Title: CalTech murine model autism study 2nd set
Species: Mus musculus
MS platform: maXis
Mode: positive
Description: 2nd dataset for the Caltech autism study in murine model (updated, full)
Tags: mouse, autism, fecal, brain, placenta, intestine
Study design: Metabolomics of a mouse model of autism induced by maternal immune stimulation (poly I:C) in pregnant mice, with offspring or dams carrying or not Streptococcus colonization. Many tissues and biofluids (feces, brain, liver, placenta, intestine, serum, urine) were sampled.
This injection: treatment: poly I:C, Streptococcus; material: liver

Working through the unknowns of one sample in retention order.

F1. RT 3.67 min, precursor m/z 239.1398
134.109   0.13 "C10H14+•"
146.057   0.08
149.998   0.12
175.123   0.42 "C11H15N2+ loss of CH2O2 + H2O"
176.103   0.16
176.129   0.09
190.063   0.12
193.000   0.10
197.129   0.22 "C10H17N2O2+ loss of C2H2O"
203.138   0.14
219.014   0.09
221.129   0.66 "C12H17N2O2+ loss of H2O"
222.116   0.09
239.141   1.00 "C12H19N2O3+ precursor"
Annotation: Ion formula probably C12H19N2O3+. (p = 0.70)

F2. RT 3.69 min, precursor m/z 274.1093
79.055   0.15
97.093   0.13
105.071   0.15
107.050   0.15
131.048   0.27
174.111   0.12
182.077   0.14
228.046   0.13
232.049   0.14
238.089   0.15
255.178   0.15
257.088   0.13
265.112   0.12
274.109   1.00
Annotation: Ion formula probably C15H16NO4+. This scan alone may not settle the call.

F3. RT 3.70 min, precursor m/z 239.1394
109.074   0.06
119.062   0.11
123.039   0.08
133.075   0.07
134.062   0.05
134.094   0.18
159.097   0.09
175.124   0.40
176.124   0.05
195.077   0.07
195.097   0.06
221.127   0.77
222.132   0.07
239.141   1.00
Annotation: The ion is C12H19N2O3+. This scan alone may not settle the call.

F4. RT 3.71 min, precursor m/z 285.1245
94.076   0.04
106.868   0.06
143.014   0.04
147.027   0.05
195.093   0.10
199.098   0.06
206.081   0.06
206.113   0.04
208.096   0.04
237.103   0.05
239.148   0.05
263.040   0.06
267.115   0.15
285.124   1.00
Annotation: Ion formula probably C16H17N2O3+.

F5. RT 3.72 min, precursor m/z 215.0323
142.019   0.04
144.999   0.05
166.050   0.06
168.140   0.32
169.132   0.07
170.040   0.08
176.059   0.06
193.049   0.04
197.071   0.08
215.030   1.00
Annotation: Ion formula probably C10H8NaO4+. This ion alone may not settle the call.

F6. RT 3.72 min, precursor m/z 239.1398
133.071   0.08
150.124   0.05
159.093   0.06
172.952   0.05
175.125   0.55
190.066   0.08
192.063   0.22
193.070   0.10
215.009   0.06
221.093   0.06
221.129   1.00 "C12H17N2O2+ loss of H2O"
222.130   0.07
229.100   0.05
239.137   0.83 "C12H19N2O3+ precursor"
Annotation: C12H19N2O3+; most likely C12H18N2O3 as [M+H]+. No structure assigned. This scan alone may not settle the call. (p = 0.88)

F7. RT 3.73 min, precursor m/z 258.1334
127.039   0.09 "C6H7O3+ loss of C6H13NO2"
130.992   0.08
148.987   0.09
166.977   0.07
169.024   0.08
194.097   0.09
212.129   1.00 "C11H18NO3+ loss of CH2O2"
213.120   0.06
215.064   0.09
222.984   0.08
229.049   0.07
235.017   0.09
248.085   0.08
258.133   0.58 "C12H20NO5+ precursor"
Annotation: C12H20NO5+; most likely C12H19NO5 as [M+H]+. No structure assigned. This scan alone may not settle the call. (p = 0.73)

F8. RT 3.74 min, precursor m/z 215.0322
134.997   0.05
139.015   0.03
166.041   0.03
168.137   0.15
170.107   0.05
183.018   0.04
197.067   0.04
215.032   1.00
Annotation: Ion formula probably C10H8NaO4+. This ion alone may not settle the call.

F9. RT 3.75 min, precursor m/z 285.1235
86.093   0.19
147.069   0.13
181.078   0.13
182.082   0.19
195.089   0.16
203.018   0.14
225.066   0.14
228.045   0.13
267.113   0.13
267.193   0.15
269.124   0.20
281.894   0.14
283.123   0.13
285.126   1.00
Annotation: Ion formula probably C16H17N2O3+.

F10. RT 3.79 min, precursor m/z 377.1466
130.045   0.01
145.077   0.02 "C9H9N2+"
172.087   0.07 "C10H10N3+"
198.069   0.02
200.084   0.01
216.076   0.04 "C11H10N3O2+ loss of C6H11NO4"
243.088   0.27
244.092   0.02
315.170   0.01
316.061   0.01
359.134   0.03 "C17H19N4O5+ loss of H2O"
360.143   0.01
375.201   0.01
377.146   1.00 "C17H21N4O6+ precursor"
Annotation: [M+H]+ of C17H20N4O6; best candidate, uncertain: Riboflavin, Cc1cc2nc3c(=O)[nH]c(=O)nc-3n(CC(O)C(O)C(O)CO)c2cc1C. Class: Pteridines and derivatives. (p = 0.54).
Candidates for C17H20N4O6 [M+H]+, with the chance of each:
Riboflavin, Cc1cc2nc3c(=O)[nH]c(=O)nc-3n(CC(O)C(O)C(O)CO)c2cc1C 54%
not listed 46%

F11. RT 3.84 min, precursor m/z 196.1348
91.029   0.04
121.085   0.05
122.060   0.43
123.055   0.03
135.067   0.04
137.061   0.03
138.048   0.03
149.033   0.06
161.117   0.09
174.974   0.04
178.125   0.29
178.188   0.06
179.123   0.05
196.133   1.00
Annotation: The ion is C11H18NO2+. This scan alone may not settle the call.

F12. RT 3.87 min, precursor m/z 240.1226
81.036   0.03
99.987   0.05
126.054   0.35 "C6H8NO2+ loss of C6H10O2"
127.057   0.05
149.115   0.04
176.103   0.03
181.067   0.02
193.049   0.04
193.136   0.03
198.110   0.04
202.091   0.03
227.039   0.04
234.920   0.03
240.124   1.00 "C12H18NO4+ precursor"
Annotation: Ion formula probably C12H18NO4+. This scan alone may not settle the call. (p = 0.79)

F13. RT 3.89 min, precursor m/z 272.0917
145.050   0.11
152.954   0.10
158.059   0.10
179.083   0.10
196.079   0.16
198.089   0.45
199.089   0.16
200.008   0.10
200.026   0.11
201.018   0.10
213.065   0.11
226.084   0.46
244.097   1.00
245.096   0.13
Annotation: C15H14NO4+; most likely C15H13NO4 as [M+H]+. No structure assigned.

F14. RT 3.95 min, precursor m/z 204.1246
86.096   0.28 "C5H12N+ loss of C4H6O4"
132.108   0.13
158.118   1.00 "C8H16NO2+ loss of CH2O2"
159.076   0.06
164.984   0.10
168.076   0.09
186.110   0.11
204.126   0.14 "C9H18NO4+ precursor"
Annotation: The ion is C9H18NO4+. Class: Carboxylic acids and derivatives. This scan alone may not settle the call. (p = 0.92)

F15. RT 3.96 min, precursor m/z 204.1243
86.096   0.22 "C5H12N+ loss of C4H6O4"
102.056   0.05 "C4H8NO2+ loss of C5H10O2"
132.100   0.13
158.118   1.00 "C8H16NO2+ loss of CH2O2"
159.121   0.11
186.116   0.13
204.124   0.63 "C9H18NO4+ precursor"
Annotation: The ion is C9H18NO4+. Class: Carboxylic acids and derivatives. This scan alone may not settle the call. (p = 0.92)

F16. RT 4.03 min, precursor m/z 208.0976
89.063   0.07
112.029   0.07
115.037   0.08
119.000   0.07
120.082   0.90 "C8H10N+ phenylalanine immonium"
123.076   0.09
162.093   0.97 "C10H12NO+ loss of CH2O2"
166.085   1.00 "C9H12NO2+ loss of C2H2O"
167.018   0.10
167.097   0.09
180.062   0.08
180.098   0.07
185.030   0.06
208.098   0.58 "C11H14NO3+ precursor"
Annotation: [M+H]+ of C11H13NO3, probably N-acetylphenylalanine, CC(=O)NC(Cc1ccccc1)C(=O)O. Class: Carboxylic acids and derivatives. (p = 0.89).
Candidates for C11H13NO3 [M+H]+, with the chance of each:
N-acetylphenylalanine, CC(=O)NC(Cc1ccccc1)C(=O)O 89%
not listed 11%

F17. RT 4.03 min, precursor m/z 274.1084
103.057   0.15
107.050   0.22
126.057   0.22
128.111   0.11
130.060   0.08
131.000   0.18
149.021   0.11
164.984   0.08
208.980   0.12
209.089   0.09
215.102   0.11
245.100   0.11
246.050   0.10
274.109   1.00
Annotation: Ion formula probably C15H16NO4+.

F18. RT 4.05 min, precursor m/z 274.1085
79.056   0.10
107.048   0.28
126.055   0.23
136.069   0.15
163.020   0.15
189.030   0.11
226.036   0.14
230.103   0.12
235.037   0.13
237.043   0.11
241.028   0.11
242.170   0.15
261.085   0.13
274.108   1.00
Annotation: Ion formula probably C15H16NO4+. This scan alone may not settle the call.

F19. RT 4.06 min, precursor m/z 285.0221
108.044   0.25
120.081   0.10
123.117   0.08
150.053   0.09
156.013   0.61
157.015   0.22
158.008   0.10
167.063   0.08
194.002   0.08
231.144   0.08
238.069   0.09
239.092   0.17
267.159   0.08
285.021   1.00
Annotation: Ion formula probably C10H10ClN4O2S+.

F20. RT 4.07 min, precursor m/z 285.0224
93.058   0.08
108.046   0.12
113.064   0.06
115.042   0.06
156.012   1.00 "C6H6NO2S+ loss of C4H4ClN3"
157.017   0.08
192.969   0.06
214.926   0.06
229.040   0.06
235.144   0.06
241.120   0.07
265.141   0.06
267.113   0.09
285.020   0.60 "C10H10ClN4O2S+ precursor"
Annotation: [M+H]+ of C10H9ClN4O2S; best candidate, uncertain: Sulfachloropyridazine, Nc1ccc(S(=O)(=O)Nc2ccc(Cl)nn2)cc1. Class: Benzene and substituted derivatives. (p = 0.58).
Candidates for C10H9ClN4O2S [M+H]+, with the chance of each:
Sulfachloropyridazine, Nc1ccc(S(=O)(=O)Nc2ccc(Cl)nn2)cc1 58%
Sulfaclozine, Nc1ccc(S(=O)(=O)Nc2cncc(Cl)n2)cc1 26%
not listed 16%

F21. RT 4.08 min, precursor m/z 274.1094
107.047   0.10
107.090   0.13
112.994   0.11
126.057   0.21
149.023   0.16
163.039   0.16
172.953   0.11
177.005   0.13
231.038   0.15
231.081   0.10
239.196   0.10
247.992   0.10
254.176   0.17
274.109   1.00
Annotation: Ion formula probably C15H16NO4+. This scan alone may not settle the call.

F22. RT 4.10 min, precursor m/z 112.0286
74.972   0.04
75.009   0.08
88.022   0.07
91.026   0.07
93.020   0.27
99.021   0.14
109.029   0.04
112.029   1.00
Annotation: No confident formula. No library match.

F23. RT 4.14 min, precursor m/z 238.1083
120.081   1.00 "C8H10N+ loss of C4H6O4"
121.086   0.07
166.059   0.03
166.086   0.23 "C9H12NO2+ loss of C3H4O2"
192.102   0.89 "C11H14NO2+ loss of CH2O2"
193.102   0.16
220.099   0.10 "C12H14NO3+ loss of H2O"
228.048   0.04
238.108   0.58 "C12H16NO4+ precursor"
Annotation: [M+H]+ of C12H15NO4; best candidate, uncertain: N-lactoyl-phenylalanine, CC(O)C(=O)NC(Cc1ccccc1)C(=O)O. Class: Carboxylic acids and derivatives. (p = 0.60).
Candidates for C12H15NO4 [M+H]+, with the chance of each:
N-lactoyl-phenylalanine, CC(O)C(=O)NC(Cc1ccccc1)C(=O)O 60%
3-hydroxypropionyl phenylalanine, O=C(CCO)NC(Cc1ccccc1)C(=O)O 7%
not listed 33%

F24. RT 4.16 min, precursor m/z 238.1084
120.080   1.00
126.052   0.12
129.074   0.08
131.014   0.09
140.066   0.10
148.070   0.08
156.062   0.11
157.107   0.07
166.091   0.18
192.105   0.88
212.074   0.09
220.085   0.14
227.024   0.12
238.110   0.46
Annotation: The ion is C12H16NO4+. This scan alone may not settle the call.

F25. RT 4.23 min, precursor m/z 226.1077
110.063   0.11
123.029   0.11
126.054   0.16 "C6H8NO2+ loss of C5H8O2"
134.059   0.10 "C8H8NO+ loss of C3H8O3"
134.097   0.37 "C9H12N+ loss of C2H4O4"
144.081   0.09 "C10H10N+ loss of CH6O4"
148.984   0.12
162.093   0.34
164.986   0.10
171.119   0.12
180.101   0.13
193.051   0.11
208.098   1.00 "C11H14NO3+ loss of H2O"
226.110   0.24 "C11H16NO4+ precursor"
Annotation: C11H16NO4+; most likely C11H15NO4 as [M+H]+. No structure assigned. (p = 0.79)

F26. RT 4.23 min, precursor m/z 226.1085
108.043   0.06
118.067   0.04
134.096   0.36 "C9H12N+ loss of C2H4O4"
149.013   0.05
162.093   0.32 "C10H12NO+ loss of CH2O2 + H2O"
162.138   0.04
164.108   0.06 "C10H14NO+ loss of CH2O3"
167.025   0.07
180.100   0.22
190.084   0.14
200.024   0.04
208.006   0.06
208.098   1.00 "C11H14NO3+ loss of H2O"
209.097   0.08
Annotation: C11H16NO4+; most likely C11H15NO4 as [M+H]+. No structure assigned. This scan alone may not settle the call. (p = 0.76)

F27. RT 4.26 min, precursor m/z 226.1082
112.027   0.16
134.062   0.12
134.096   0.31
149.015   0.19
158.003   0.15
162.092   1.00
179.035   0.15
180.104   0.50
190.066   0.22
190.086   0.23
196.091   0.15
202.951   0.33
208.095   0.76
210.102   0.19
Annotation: C11H16NO4+; most likely C11H15NO4 as [M+H]+. No structure assigned.

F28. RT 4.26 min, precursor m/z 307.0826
127.039   0.27 "C6H7O3+ loss of C9H8O4"
172.095   0.04
181.051   1.00 "C9H9O4+ loss of C6H6O3"
182.056   0.06
192.066   0.06
208.172   0.05
217.085   0.07 "C13H13O3+ loss of C2H2O4"
218.090   0.04
219.224   0.04
234.138   0.05
260.136   0.05
287.067   0.04
288.129   0.05
307.086   0.07
Annotation: Ion formula probably C15H15O7+. This scan alone may not settle the call. (p = 0.85).
Candidates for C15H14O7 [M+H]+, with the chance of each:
Leucocyanidin, Oc1cc(O)c2c(c1)OC(c1ccc(O)c(O)c1)C(O)C2O 18%
not listed 82%

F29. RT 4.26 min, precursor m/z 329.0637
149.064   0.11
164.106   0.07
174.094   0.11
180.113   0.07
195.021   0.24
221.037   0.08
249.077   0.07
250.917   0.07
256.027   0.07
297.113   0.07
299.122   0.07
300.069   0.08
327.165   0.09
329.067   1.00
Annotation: Ion formula probably C15H14NaO7+. This ion alone may not settle the call.
